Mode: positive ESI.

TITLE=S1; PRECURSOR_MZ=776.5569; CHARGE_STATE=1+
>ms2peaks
184.0115(4)
386.3089(4)
387.3107(39)
388.2701(58)
389.3115(24)
390.2699(100)
391.2314(12) "C29H29N+•"
392.2586(6)
635.5712(44)
758.5842(24)
-> Ion formula C45H79NO7P+; adduct and structure open. This scan alone may not settle the call. Estimated probability 0.97. Observed at 54.8 min.

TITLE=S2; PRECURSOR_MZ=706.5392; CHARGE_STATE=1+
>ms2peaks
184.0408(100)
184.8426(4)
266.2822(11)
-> Best ion formula, uncertain: C38H77NO8P+. This scan alone may not settle the call. Observed at 55.0 min.

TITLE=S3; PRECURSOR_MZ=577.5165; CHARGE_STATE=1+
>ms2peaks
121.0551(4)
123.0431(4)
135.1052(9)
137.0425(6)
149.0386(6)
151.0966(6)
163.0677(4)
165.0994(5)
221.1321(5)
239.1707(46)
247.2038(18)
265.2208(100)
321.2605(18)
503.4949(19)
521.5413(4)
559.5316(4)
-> Ion formula C37H69O4+; adduct and structure open. This scan alone may not settle the call. Observed at 55.3 min.

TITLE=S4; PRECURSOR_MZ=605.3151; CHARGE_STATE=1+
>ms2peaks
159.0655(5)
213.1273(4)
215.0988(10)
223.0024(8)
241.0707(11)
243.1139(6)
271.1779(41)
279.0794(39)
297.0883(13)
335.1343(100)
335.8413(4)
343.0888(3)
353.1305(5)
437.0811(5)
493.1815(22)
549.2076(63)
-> Ion formula C33H51O6P2+; adduct and structure open. This scan alone may not settle the call. Observed at 56.1 min.

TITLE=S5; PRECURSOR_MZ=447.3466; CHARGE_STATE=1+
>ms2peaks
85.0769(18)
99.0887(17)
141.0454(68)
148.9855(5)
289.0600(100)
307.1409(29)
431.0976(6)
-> By mass alone: 141.0454 C9H5N2+, 85.0769 C4H9N2+. Formula: undetermined. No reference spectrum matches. Observed at 56.1 min.

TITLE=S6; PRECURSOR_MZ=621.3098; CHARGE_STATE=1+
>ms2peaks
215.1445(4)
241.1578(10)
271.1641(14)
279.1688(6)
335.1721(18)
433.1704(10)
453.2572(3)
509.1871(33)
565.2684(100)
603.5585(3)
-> Ion formula C33H51O7P2+; adduct and structure open. This scan alone may not settle the call. Observed at 56.4 min.

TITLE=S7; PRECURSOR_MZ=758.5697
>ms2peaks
183.9927(100) "C7H5O4P+•"
574.5472(5)
575.5751(4) "C39H75O2+ (loss of C3H6NO6P)"
697.5620(5)
698.5414(47)
699.5015(34)
-> Best ion formula, uncertain: C42H81NO8P+. Class: Glycerophospholipids. This scan alone may not settle the call. Estimated probability 0.87. Observed at 56.4 min.

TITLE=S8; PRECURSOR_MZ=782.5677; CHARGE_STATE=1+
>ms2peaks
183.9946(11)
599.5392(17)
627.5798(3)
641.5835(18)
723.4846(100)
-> Best ion formula, uncertain: C42H82NNaO8P+. Observed at 56.6 min.

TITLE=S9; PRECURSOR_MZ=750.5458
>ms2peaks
183.9885(28)
185.0098(8)
361.2390(15) "C22H33O4+"
364.2173(100) "C21H33O3P+•"
365.1854(5)
387.2632(44)
390.2404(76) "C19H37NO5P+"
392.2258(5)
609.5647(9)
626.5544(12) "C41H72NO3+ (loss of C2H5O4P)"
732.5310(30) "C43H75NO6P+ (loss of H2O)"
-> Best ion formula, uncertain: C43H77NO7P+. Class: Glycerophospholipids. This scan alone may not settle the call. Estimated probability 0.81. Observed at 56.6 min.

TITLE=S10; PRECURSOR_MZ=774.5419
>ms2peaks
183.9691(8)
385.2767(4)
386.2451(8)
390.2369(13)
445.0941(3)
509.2771(4)
633.5598(13)
650.5453(5)
651.5833(9)
731.4990(100) "C41H73NaO7P+ (loss of C2H5N)"
732.4170(4)
756.6567(3)
-> A weak lead: PE O-38:5, C43H78NO7P, [M+Na]+. This ion alone may not settle the call. Estimated probability 0.66. Observed at 56.7 min.

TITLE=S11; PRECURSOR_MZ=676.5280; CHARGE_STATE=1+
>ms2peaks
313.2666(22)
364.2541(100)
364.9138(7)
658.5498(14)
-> Best ion formula, uncertain: C37H75NO7P+. Class: Glycerophospholipids. Estimated probability 0.64. Observed at 56.7 min.

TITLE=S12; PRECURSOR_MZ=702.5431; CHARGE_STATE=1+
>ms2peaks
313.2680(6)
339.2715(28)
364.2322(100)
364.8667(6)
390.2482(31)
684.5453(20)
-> Ion formula C39H77NO7P+; adduct and structure open. Class: Glycerophospholipids. This scan alone may not settle the call. Estimated probability 0.97. Observed at 56.9 min.

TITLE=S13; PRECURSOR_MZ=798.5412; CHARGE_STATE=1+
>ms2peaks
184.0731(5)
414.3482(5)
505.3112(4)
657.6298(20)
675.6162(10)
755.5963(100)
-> Ion formula C45H78NNaO7P+; adduct and structure open. This scan alone may not settle the call. Much of the strong signal is not assigned to this ion. Observed at 56.9 min.

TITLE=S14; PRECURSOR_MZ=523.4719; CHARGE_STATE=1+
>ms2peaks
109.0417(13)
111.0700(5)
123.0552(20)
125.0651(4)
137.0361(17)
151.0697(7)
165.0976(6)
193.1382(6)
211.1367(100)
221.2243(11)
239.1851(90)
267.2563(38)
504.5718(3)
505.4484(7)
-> Ion formula C33H63O4+; adduct and structure open. This scan alone may not settle the call. Observed at 57.1 min.

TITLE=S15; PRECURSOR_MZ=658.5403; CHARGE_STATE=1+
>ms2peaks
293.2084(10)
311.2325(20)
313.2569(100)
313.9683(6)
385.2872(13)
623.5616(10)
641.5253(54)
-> Ion formula C41H72NO5+; adduct and structure open. This scan alone may not settle the call. Much of the strong signal is not assigned to this ion. Observed at 57.1 min.

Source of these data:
Species: Mus musculus
Mass spectrometer: LTQ Orbitrap Velos Pro
Method: lipidomics LC-MS/MS positive mode, LTQ Orbitrap Velos Pro
Time: 2 days
Material: lung
Title: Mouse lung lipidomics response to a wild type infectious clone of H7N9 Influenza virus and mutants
Keywords: omics, lipidomics, H7N9
